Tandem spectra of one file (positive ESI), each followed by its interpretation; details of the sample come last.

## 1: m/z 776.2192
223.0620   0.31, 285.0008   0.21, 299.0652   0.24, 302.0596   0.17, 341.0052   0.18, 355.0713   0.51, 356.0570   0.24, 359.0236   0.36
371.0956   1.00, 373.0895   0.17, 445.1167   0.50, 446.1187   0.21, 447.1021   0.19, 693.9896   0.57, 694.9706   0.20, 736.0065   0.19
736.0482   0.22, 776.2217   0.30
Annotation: Likely siloxane background ion. A better scan would help confirm this. Observed at 9.1 min.

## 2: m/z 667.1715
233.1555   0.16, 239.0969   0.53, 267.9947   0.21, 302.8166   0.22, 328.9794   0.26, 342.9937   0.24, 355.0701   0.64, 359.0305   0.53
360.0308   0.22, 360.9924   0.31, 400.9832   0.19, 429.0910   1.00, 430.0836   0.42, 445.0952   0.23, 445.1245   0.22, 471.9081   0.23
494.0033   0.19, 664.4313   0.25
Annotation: Likely siloxane background ion. A better scan would help confirm this. Observed at 8.7 min.

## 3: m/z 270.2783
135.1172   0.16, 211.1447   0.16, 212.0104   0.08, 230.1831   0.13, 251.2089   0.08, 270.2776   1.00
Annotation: Best ion formula, uncertain: C17H36NO+. A better scan would help confirm this. Observed at 9.4 min.

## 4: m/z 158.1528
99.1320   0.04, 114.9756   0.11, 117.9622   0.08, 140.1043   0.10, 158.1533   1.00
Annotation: Best ion formula, uncertain: C9H20NO+. Observed at 9.4 min.

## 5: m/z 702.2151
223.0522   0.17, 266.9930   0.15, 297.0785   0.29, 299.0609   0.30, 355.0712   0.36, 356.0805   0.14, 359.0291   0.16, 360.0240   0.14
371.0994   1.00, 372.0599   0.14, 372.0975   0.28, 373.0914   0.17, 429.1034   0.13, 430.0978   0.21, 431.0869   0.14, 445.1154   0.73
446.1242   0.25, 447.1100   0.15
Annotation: Likely siloxane background ion. A better scan would help confirm this. Observed at 8.7 min.

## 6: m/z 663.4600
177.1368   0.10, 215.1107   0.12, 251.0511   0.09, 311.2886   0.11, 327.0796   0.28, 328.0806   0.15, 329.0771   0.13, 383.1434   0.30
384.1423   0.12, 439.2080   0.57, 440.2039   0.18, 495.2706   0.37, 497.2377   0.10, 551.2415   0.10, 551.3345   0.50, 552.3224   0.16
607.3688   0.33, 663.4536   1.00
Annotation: Best ion formula, uncertain: C42H64O4P+. A better scan would help confirm this. Much of the strong signal is not assigned to this ion. Observed at 9.0 min.

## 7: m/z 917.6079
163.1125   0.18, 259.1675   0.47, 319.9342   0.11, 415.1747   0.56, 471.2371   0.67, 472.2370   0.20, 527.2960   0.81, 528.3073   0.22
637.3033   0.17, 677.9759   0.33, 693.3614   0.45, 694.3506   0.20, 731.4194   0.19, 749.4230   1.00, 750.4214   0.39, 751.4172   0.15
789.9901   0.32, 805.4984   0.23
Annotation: Tentatively CC(C)(C)c1cc(CCC(=O)OCC(CO)(COC(=O)CCc2cc(C(C)(C)C)c(O)c(C(C)(C)C)c2)COC(=O)CCc2cc(C(C)(C)C)c(O)c(C(C)(C)C)c2)cc(C(C)(C)C)c1O (C56H84O10, [M+H]+). A better scan would help confirm this. Observed at 8.8 min.
Chance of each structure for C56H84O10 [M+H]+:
CC(C)(C)c1cc(CCC(=O)OCC(CO)(COC(=O)CCc2cc(C(C)(C)C)c(O)c(C(C)(C)C)c2)COC(=O)CCc2cc(C(C)(C)C)c(O)c(C(C)(C)C)c2)cc(C(C)(C)C)c1O (60%)
other (40%)
Peak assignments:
163.1125: C11H15O+
259.1675: C17H23O2+
415.1747: C23H27O7+
471.2371: C27H35O7+
527.2960: C31H43O7+
637.3033: C36H45O10+
693.3614: C40H53O10+
731.4194: C44H59O9+ (C12H26O lost)
749.4230: C44H61O10+ (C12H24 lost)

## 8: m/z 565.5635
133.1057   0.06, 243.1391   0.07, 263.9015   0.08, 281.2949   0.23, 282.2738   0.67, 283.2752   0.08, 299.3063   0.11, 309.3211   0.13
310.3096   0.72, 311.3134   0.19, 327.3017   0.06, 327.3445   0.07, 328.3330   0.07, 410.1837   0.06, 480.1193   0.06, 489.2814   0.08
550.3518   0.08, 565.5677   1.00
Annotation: Composition C36H73N2O2+; not identified further. A better scan would help confirm this. Observed at 9.7 min.

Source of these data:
Source: Staphylococcus hominis
MS platform: maXis
Study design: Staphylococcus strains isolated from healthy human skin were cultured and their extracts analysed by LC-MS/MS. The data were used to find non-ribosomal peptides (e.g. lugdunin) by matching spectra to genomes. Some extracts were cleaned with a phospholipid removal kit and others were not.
Material: bacterial culture supernatant extract
Setting: healthy human skin isolate
Extract: methanol
Medium: Tryptic Soy Broth
Dataset: Staphylococcus healthy skin isolates
Repository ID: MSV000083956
